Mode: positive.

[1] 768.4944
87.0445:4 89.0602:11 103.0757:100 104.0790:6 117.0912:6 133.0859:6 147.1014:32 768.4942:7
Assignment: [M+NH4]+ of C34H70O17; best candidate, uncertain: COCCOCCOCCOCCOCCOCCOCCOCCOCCOCCOCCOCCOCCOCCOCCOCCOC. Likely class: Organooxygen compounds. Eluted at 3.4 min.
Structure candidates for C34H70O17 [M+NH4]+, most likely first: COCCOCCOCCOCCOCCOCCOCCOCCOCCOCCOCCOCCOCCOCCOCCOCCOC (0.64); other (0.36)
Peaks: 768.4942 precursor; 147.1014 C7H15O3+; 133.0859 C6H13O3+; 117.0912 C6H13O2+; 103.0757 C5H11O2+; 89.0602 C4H9O2+

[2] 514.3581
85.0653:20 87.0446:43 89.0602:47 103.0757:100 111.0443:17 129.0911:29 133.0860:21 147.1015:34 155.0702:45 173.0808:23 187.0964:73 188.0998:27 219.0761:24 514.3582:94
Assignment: Low-mass fragments fit 89.0602 C4H9O2+, 87.0446 C4H7O2+. Commonly read as 89.0602 (polyethylene glycol unit), though other structures fit. Eluted at 3.4 min.

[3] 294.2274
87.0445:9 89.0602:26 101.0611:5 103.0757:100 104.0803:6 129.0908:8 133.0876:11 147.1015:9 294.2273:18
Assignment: Ion formula probably C14H32NO5+. Eluted at 3.4 min.
Peaks: 294.2273 precursor; 147.1015 C7H15O3+; 133.0876 C6H13O3+; 129.0908 C7H13O2+; 103.0757 C5H11O2+; 101.0611 C5H9O2+; 89.0602 C4H9O2+; 87.0445 C4H7O2+

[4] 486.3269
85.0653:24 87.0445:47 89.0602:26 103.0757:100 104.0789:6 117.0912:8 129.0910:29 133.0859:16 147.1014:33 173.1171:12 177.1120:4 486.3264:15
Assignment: [M+NH4]+ of C22H44O10; best candidate, uncertain: C=CCOCCOCCOCCOCCOCCOCCOCCOCCOCCOC. Eluted at 3.4 min.
Structure candidates for C22H44O10 [M+NH4]+, most likely first: C=CCOCCOCCOCCOCCOCCOCCOCCOCCOCCOC (0.61); other (0.39)
Peaks: 486.3264 precursor; 173.1171 C9H17O3+; 147.1014 C7H15O3+; 133.0859 C6H13O3+; 129.0910 C7H13O2+; 117.0912 C6H13O2+; 103.0757 C5H11O2+; 89.0602 C4H9O2+; 87.0445 C4H7O2+; 85.0653 C5H9O+

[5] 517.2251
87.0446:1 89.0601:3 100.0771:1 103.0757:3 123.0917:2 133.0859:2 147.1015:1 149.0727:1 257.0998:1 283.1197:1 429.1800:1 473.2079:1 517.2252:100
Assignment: Ranked ion formulas (unconfirmed): C19H37N2O14+ (score 0.11, explains 94%). Low-mass fragments fit 89.0601 C4H9O2+, 87.0446 C4H7O2+. Commonly read as 89.0601 (polyethylene glycol unit), though other structures fit. Eluted at 3.4 min.

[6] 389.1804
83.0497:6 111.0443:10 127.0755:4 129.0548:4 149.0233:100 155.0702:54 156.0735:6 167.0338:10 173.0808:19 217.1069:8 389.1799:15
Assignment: [M+H]+ of C18H28O9; best candidate, uncertain: 1,4,7,14,17-pentaoxacyclotricosane-8,13,18,23-tetrone, O=C1CCCCC(=O)OCCOC(=O)CCCCC(=O)OCCOCCO1. Eluted at 3.4 min.
Structure candidates for C18H28O9 [M+H]+, most likely first: 1,4,7,14,17-pentaoxacyclotricosane-8,13,18,23-tetrone, O=C1CCCCC(=O)OCCOC(=O)CCCCC(=O)OCCOCCO1 (0.64); other (0.36)
Peaks: 389.1799 precursor; 217.1069 C10H17O5+; 167.0338 C8H7O4+; 149.0233 C8H5O3+; 129.0548 C6H9O3+; 111.0443 C6H7O2+; 83.0497 C5H7O+

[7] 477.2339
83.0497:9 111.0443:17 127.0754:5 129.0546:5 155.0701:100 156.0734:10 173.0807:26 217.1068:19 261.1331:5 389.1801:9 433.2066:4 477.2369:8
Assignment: C22H37O11+; most likely C22H36O11 as [M+H]+. No structure assigned. Eluted at 3.4 min.
Structure candidates for C22H36O11 [M+H]+, most likely first: O=C1CCCCC(=O)OCCOCCOC(=O)CCCCC(=O)OCCOCCOCCO1 (in silico) (0.20); other (0.80)
Peaks: 477.2369 precursor; 389.1801 C18H29O9+; 261.1331 C12H21O6+; 217.1068 C10H17O5+; 129.0546 C6H9O3+; 127.0754 C7H11O2+; 111.0443 C6H7O2+; 83.0497 C5H7O+

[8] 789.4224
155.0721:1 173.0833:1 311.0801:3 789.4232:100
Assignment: [M+K]+ of C34H70O17; best candidate, uncertain: COCCOCCOCCOCCOCCOCCOCCOCCOCCOCCOCCOCCOCCOCCOCCOCCOC. Another ion of the same compound would help confirm this. Eluted at 3.4 min.
Peaks: 789.4232 precursor; 311.0801 C14H15O8+

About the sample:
Source: Homo sapiens
Acquired on: Q Exactive
Study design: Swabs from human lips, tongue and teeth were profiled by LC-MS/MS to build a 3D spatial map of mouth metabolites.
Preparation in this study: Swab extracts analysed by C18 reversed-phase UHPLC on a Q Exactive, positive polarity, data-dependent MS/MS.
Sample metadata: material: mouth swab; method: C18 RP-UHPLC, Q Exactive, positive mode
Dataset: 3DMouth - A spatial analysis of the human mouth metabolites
